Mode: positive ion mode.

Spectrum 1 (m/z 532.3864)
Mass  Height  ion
89.056  12
121.063  8
133.084  18
165.090  9  C10H13O2+
233.191  17  C16H25O+
277.217  15  C18H29O2+
403.235  17  C20H35O8+
515.359  68  C28H51O8+
516.363  22
532.387  100  C28H54NO8+ precursor
Assignment: [M+NH4]+ of C28H50O8, probably CC(C)(C)CC(C)(C)c1ccc(OCCOCCOCCOCCOCCOCCOCCO)cc1. Likely class: Benzene and substituted derivatives. Eluted at 13.1 min.
Structure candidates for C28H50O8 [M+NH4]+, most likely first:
CC(C)(C)CC(C)(C)c1ccc(OCCOCCOCCOCCOCCOCCOCCO)cc1 0.76
CCCCCC(C)(C)c1ccc(OCCOCCOCCOCCOCCOCCOCCO)cc1 0.04
something else 0.20

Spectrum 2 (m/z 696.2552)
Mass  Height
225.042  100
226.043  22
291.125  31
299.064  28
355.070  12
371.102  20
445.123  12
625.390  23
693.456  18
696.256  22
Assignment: Reads as siloxane background ion. Eluted at 13.5 min.

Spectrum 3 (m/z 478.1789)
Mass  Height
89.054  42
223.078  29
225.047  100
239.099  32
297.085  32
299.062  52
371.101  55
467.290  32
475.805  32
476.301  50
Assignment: Reads as siloxane background ion. A better scan would help confirm this. Eluted at 11.6 min.

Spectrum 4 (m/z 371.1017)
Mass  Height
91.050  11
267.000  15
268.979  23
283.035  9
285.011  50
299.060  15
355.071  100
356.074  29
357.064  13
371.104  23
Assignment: Reads as siloxane background ion. Eluted at 13.1 min.

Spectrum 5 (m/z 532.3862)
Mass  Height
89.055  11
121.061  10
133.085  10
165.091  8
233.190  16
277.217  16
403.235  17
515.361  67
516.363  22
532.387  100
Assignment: Composition C28H54NO8+; not identified further. Eluted at 12.6 min.

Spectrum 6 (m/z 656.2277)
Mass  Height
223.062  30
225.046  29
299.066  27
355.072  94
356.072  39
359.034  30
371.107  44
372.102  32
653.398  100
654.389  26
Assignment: Reads as siloxane background ion. A better scan would help confirm this. Eluted at 12.8 min.

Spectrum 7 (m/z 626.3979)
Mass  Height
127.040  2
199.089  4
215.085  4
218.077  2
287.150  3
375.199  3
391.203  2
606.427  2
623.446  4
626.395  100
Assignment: Reads as siloxane background ion. A better scan would help confirm this. Eluted at 11.4 min.

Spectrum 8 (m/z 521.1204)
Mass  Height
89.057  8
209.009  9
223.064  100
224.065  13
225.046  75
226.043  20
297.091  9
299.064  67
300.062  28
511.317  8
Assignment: Reads as siloxane background ion. Eluted at 11.6 min.

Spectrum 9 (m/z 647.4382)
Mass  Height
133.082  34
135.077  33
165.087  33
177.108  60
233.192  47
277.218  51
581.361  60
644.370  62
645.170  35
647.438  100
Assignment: Best ion formula, uncertain: C34H63O11+. A better scan would help confirm this. Some main peaks are unassigned, so the spectrum may be mixed. Eluted at 12.9 min.

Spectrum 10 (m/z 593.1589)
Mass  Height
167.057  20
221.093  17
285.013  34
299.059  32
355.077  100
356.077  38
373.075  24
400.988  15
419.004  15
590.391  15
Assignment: Reads as siloxane background ion. A better scan would help confirm this. Eluted at 11.3 min.

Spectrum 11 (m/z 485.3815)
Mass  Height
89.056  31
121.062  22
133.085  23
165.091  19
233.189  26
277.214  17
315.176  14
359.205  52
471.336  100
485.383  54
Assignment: Composition C26H54NaO6+; not identified further. This ion alone may not settle the call. Eluted at 10.7 min.

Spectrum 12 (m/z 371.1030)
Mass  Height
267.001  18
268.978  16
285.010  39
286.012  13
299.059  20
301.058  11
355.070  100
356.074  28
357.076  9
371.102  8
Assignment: Reads as siloxane background ion. Eluted at 11.5 min.

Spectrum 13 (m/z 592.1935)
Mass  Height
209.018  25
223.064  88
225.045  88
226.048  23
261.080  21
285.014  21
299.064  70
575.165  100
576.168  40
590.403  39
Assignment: Reads as siloxane background ion. A better scan would help confirm this. Eluted at 12.6 min.

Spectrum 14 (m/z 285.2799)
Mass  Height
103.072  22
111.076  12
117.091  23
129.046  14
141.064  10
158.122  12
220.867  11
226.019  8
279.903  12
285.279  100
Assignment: Composition C18H37O2+; not identified further. A better scan would help confirm this. Eluted at 11.1 min.

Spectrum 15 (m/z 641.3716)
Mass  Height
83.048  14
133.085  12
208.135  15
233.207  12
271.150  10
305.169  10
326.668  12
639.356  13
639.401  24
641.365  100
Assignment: Composition C32H58KO10+; not identified further. This ion alone may not settle the call. Eluted at 10.8 min.

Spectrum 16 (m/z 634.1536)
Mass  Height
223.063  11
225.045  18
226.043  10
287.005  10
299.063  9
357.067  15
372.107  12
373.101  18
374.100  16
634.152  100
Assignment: Tentative formulas, best first: C32H28NO13+, score 0.12. Eluted at 11.2 min.

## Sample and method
Sample origin: Citrus sinensis
Acquired on: maXis 4G
This injection: extract: ethanol (100%); material: leaf
Data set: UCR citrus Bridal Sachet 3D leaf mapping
Keywords: citrus, orange, HLB, greening, leaf
